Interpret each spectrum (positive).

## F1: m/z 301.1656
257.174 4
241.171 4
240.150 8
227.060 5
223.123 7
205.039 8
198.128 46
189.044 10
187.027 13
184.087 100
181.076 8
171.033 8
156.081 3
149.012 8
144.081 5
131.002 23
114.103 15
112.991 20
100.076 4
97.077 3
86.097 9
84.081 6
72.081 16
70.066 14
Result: Low-mass fragments fit 144.081 C10H10N+, 114.103 C5H12N3+, 86.097 C5H12N+, 84.081 C5H10N+, 72.081 C4H10N+, 70.066 C4H8N+. Formula candidates: C16H21N4O2+ 0.22. tR 525 s.

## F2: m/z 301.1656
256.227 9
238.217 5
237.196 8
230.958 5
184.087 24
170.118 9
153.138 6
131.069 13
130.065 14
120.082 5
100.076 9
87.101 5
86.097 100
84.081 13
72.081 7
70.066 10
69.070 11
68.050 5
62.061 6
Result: Formula candidates: C16H21N4O2+ 0.64. Top candidate: [M+H]+ of C16H20N4O2. Under C16H21N4O2+: assigned ions: 184.087 C11H10N3+, 170.118 C9H16NO2+, 130.065 C9H8N+, 120.082 C8H10N+, 100.076 C5H10NO+, 86.097 C5H12N+, 84.081 C5H10N+, 72.081 C4H10N+, 70.066 C4H8N+, 69.070 C5H9+, 68.050 C4H6N+, 62.061 C2H8NO+. tR 521 s.

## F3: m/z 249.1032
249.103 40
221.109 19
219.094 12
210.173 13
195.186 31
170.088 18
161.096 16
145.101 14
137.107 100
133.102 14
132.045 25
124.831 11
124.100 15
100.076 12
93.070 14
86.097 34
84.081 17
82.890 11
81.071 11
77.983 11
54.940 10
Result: Mass differences fit CO to 221.109, CH2O to 219.094. Low-mass fragments fit 145.101 C11H13+, 100.076 C5H10NO+, 93.070 C7H9+, 86.097 C5H12N+, 84.081 C5H10N+, 81.071 C6H9+. tR 521 s.

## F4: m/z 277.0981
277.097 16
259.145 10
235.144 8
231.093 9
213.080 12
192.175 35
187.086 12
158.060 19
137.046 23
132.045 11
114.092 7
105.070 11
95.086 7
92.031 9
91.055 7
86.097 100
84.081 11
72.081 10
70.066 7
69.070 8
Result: Low-mass fragments fit 114.092 C6H12NO+, 105.070 C8H9+, 95.086 C7H11+, 91.055 C7H7+, 86.097 C5H12N+, 84.081 C5H10N+, 72.081 C4H10N+, 70.066 C4H8N+, 69.070 C5H9+. tR 525 s.

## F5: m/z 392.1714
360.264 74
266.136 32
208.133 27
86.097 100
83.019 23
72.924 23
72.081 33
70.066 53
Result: Low-mass fragments fit 86.097 C5H12N+, 72.081 C4H10N+, 70.066 C4H8N+. tR 523 s.

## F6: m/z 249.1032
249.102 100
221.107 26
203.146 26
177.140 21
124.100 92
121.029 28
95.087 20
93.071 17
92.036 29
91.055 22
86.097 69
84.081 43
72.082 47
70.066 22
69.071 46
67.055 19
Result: Low-mass fragments fit 91.055 C7H7+, 84.081 C5H10N+. tR 513 s.

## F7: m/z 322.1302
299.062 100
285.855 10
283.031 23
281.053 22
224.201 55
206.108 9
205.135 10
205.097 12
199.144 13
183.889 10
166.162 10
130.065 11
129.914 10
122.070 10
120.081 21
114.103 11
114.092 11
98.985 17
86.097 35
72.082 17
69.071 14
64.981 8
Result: Low-mass fragments fit 130.065 C9H8N+, 120.081 C8H10N+, 114.103 C5H12N3+, 114.092 C6H12NO+, 86.097 C5H12N+, 72.082 C4H10N+. tR 526 s.

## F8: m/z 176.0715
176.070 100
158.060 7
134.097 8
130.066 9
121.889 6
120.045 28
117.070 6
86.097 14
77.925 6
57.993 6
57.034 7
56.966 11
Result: Mass differences fit CH2O2 to 130.066. Low-mass fragments fit 130.066 C9H8N+, 117.070 C9H9+. tR 520 s.

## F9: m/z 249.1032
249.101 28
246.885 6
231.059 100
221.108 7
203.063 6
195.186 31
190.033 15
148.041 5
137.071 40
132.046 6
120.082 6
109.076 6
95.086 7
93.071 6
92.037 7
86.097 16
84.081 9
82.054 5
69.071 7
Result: Low-mass fragments fit 109.076 C6H9N2+, 95.086 C7H11+, 93.071 C7H9+, 86.097 C5H12N+, 84.081 C5H10N+. tR 517 s.

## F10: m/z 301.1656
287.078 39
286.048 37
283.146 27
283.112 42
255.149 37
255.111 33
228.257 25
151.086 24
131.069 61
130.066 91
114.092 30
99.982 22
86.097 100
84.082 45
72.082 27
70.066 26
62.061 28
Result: Low-mass fragments fit 130.066 C9H8N+, 114.092 C6H12NO+, 72.082 C4H10N+, 70.066 C4H8N+, 62.061 C2H8NO+. tR 513 s.

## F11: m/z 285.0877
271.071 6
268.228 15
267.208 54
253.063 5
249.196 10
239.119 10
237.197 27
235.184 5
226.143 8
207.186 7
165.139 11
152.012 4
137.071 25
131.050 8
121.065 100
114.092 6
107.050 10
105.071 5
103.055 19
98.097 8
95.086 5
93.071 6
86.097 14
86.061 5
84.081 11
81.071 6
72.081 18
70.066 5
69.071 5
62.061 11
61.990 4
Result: Low-mass fragments fit 137.071 C7H9N2O+, 121.065 C8H9O+, 107.050 C7H7O+, 103.055 C8H7+, 93.071 C7H9+, 84.081 C5H10N+, 81.071 C6H9+, 72.081 C4H10N+, 70.066 C4H8N+. tR 525 s.

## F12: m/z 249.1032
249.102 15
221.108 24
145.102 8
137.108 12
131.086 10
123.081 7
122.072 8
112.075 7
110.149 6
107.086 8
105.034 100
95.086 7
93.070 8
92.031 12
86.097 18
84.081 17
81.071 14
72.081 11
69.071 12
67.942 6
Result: Low-mass fragments fit 145.102 C11H13+, 131.086 C10H11+, 123.081 C8H11O+, 107.086 C8H11+, 95.086 C7H11+, 93.070 C7H9+, 86.097 C5H12N+, 84.081 C5H10N+, 81.071 C6H9+, 72.081 C4H10N+, 69.071 C5H9+. tR 525 s.

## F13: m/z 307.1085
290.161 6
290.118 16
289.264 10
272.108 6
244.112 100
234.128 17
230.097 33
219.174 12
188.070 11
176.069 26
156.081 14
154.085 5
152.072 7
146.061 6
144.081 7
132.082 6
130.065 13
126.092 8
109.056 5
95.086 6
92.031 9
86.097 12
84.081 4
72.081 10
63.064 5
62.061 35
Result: Low-mass fragments fit 156.081 C11H10N+, 152.072 C8H10NO2+, 144.081 C10H10N+, 132.082 C9H10N+, 130.065 C9H8N+, 126.092 C7H12NO+, 95.086 C7H11+, 86.097 C5H12N+, 72.081 C4H10N+, 62.061 C2H8NO+. tR 526 s.

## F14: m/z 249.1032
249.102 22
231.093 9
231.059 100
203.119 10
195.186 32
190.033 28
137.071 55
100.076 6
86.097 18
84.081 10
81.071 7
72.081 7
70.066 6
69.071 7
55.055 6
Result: Low-mass fragments fit 100.076 C5H10NO+, 86.097 C5H12N+, 84.081 C5H10N+, 81.071 C6H9+, 72.081 C4H10N+, 70.066 C4H8N+, 69.071 C5H9+. tR 517 s.

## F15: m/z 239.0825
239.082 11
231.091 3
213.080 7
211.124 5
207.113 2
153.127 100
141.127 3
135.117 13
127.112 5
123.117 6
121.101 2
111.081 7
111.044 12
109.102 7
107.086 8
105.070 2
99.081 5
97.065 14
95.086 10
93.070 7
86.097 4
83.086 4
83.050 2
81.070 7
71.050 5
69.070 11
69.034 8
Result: Low-mass fragments fit 135.117 C10H15+, 123.117 C9H15+, 111.081 C7H11O+, 111.044 C6H7O2+, 109.102 C8H13+, 107.086 C8H11+, 97.065 C6H9O+, 95.086 C7H11+, 93.070 C7H9+, 81.070 C6H9+, 69.070 C5H9+, 69.034 C4H5O+. tR 521 s.

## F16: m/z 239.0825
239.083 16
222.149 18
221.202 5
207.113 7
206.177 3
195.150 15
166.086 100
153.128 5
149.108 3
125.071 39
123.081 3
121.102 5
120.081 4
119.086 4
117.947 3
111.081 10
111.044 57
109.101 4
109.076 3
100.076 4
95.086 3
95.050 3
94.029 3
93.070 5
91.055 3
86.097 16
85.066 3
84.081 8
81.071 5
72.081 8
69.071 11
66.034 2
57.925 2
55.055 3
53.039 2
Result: Low-mass fragments fit 111.081 C7H11O+, 111.044 C6H7O2+, 93.070 C7H9+, 86.097 C5H12N+, 84.081 C5H10N+, 81.071 C6H9+, 72.081 C4H10N+, 69.071 C5H9+. tR 524 s.

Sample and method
Source: Caenorhabditis elegans
MS platform: Q Exactive HF
Sample: method: MS2 acquisition: prm; genotype: wild type (N2); material: spent medium (exo-metabolome)
Project: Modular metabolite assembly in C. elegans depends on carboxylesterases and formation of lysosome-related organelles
Tags: metabolomics, C. elegans, carboxylesterase, biosynthesis, Lysosome related organelles, Gut granules
